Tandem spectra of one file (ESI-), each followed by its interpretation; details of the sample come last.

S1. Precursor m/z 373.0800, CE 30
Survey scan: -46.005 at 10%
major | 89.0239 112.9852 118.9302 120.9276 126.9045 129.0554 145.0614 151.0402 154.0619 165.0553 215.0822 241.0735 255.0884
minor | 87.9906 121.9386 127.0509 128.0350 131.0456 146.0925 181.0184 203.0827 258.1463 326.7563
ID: Unassigned. It comes off at 0.7 min.

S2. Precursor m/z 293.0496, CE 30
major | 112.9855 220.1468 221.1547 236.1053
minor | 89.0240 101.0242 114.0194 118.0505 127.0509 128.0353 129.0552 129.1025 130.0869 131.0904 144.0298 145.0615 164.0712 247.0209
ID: Precursor loses C6H12O6 to 112.9855. The spectrum may be mixed. It comes off at 0.7 min.

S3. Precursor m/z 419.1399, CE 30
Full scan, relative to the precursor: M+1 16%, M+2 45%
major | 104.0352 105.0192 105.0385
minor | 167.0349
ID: Tentative formulas, best first: C19H23N4O5S-, score 0.40. It comes off at 0.7 min.

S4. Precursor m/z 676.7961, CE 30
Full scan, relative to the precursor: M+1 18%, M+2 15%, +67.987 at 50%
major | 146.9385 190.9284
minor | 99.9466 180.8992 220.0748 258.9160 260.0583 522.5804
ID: Reads as inorganic or metal-containing ion. It comes off at 0.1 min.

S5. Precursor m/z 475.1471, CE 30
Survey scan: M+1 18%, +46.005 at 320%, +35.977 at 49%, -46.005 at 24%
major | 151.0399 [C8H7O3-] 167.0349 [C8H7O4-]
minor | 89.0243 [C3H5O3-] 99.0086 [C4H3O3-] 101.0241 [C4H5O3-] 113.0242 [C5H5O3-] 117.0191 [C4H5O4-] 118.9305 126.9048 145.0614 160.0404 161.0088 [C5H5O6-] 161.0449 [C6H9O5-] 161.0818 [C7H13O4-] 190.0510
ID: Ion formula probably C20H27O13-. It comes off at 0.6 min.

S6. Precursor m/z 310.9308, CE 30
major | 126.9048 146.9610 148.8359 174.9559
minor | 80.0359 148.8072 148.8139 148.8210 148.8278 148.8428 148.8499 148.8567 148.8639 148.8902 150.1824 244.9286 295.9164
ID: Reads as inorganic or metal-containing ion. A better scan would help confirm this. The spectrum may be mixed. It comes off at 0.3 min.

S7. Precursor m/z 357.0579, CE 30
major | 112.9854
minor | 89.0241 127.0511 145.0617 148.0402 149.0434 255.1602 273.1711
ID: Tentative formulas, best first: C14H17N2O5S2-, score 0.25. The spectrum may be mixed. It comes off at 0.7 min.

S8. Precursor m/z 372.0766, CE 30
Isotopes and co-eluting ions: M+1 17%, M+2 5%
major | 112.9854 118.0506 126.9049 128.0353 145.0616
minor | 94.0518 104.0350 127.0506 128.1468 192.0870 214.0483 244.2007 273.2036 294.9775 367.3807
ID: Ion formula probably C15H18NO8S-. Some main peaks are unassigned, so the spectrum may be mixed. It comes off at 0.6 min.

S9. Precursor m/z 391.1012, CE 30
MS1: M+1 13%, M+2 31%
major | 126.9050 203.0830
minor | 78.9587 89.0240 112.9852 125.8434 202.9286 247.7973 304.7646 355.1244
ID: Precursor loses HCl to 355.1244. It comes off at 0.6 min.

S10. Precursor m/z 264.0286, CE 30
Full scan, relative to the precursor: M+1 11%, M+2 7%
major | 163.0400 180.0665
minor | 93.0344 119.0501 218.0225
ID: Precursor loses CH2O2 to 218.0225. Tentative formulas, best first: C9H11ClNO6-, score 0.49. It comes off at 0.7 min.

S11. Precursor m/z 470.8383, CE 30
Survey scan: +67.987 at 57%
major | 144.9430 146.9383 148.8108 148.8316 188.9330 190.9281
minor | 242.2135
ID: Reads as inorganic or metal-containing ion. It comes off at 0.1 min.

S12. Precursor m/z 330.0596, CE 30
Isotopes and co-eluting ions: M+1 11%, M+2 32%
major | 167.0349 [C8H7O4-] 168.0382 174.0407 [C6H8NO5-] 234.0619 [C8H12NO7- (C2H5ClO2 lost)]
minor | 87.0086 [C3H3O3-] 103.0035 [C3H3O4-] 126.9049 146.0457 [C5H8NO4-] 178.0720 [C6H12NO5-] 206.0669 [C7H12NO6-] 294.0833 [C10H16NO9- (HCl lost)]
ID: Likely formula C10H17NO9 ([M+Cl]-, ion C10H17ClNO9-). This ion alone may not settle the call. It comes off at 0.6 min.

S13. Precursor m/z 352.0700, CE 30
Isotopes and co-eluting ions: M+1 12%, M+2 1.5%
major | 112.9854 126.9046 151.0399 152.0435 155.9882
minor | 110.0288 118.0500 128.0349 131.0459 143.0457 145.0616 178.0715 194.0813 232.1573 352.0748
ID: No confident match or formula. It comes off at 0.6 min.

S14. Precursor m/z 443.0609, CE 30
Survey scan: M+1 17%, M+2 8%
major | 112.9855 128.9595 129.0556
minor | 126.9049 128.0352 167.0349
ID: Tentative formulas, best first: C17H19N2O8S2-, score 0.11. It comes off at 0.7 min.

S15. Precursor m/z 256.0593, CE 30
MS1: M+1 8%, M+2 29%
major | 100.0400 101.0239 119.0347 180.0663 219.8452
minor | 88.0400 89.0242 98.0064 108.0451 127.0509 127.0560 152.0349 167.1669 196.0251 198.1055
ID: Not annotated. It comes off at 0.6 min.

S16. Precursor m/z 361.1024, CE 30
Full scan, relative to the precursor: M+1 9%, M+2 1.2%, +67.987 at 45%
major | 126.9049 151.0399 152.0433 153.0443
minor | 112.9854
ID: Tentative formulas, best first: C10H22N2O10P-, score 0.55. Under C10H22N2O10P-: peaks explained: 153.0443 C3H10N2O3P-, 151.0399 C8H7O3-. It comes off at 0.6 min.

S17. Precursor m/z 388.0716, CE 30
major | 89.0243 [C3H5O3-] 90.0275 101.0240 [C4H5O3-] 102.0271 112.9852 113.0241 [C5H5O3-] 119.0346 [C4H7O4-] 145.0614 167.0346 [C8H7O4-] 179.0556 [C6H11O6-] 180.0591 [C13H8O-•] 222.0699 342.1120
minor | 82.8978 86.9451 97.0291 [C5H5O2-] 118.0508 [C4H8NO3-] 126.9045 142.8821 146.0650 151.0401 [C8H7O3-] 157.0224 161.0452 [C6H9O5-] 162.0488 275.3444 294.1907
ID: Ion formula probably C15H18NO9S-. The spectrum may be mixed. It comes off at 0.7 min.
Chance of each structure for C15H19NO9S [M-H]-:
- GITC, CC(=O)OCC1OC(N=C=S)C(OC(C)=O)C(OC(C)=O)C1OC(C)=O: 6%
- O=C1c2ccccc2S(=O)(=O)N1CCOC1OC(CO)C(O)C(O)C1O (in silico): 4%
- something else: 90%

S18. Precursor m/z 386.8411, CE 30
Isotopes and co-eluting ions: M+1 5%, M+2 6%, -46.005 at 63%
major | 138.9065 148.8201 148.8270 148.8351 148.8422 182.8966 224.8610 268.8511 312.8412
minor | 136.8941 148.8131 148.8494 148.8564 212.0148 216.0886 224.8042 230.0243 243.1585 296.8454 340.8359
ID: Reads as inorganic or metal-containing ion. It comes off at 0.1 min.

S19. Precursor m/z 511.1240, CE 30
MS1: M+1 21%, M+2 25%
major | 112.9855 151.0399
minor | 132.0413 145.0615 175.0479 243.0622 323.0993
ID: Ion formula probably C20H28ClO13-. This ion alone may not settle the call. Some main peaks are unassigned, so the spectrum may be mixed. It comes off at 0.6 min.

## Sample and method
Organism: Helicoverpa armigera
Mass spectrometer: Thermo Fusion Tribrid Orbitrap
Material: whole larvae
Time: early response (0.5-6 h)
Medium: artificial diet
Treatment: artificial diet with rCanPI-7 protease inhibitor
Method: negative mode
Run details: sample source: Early
Dataset: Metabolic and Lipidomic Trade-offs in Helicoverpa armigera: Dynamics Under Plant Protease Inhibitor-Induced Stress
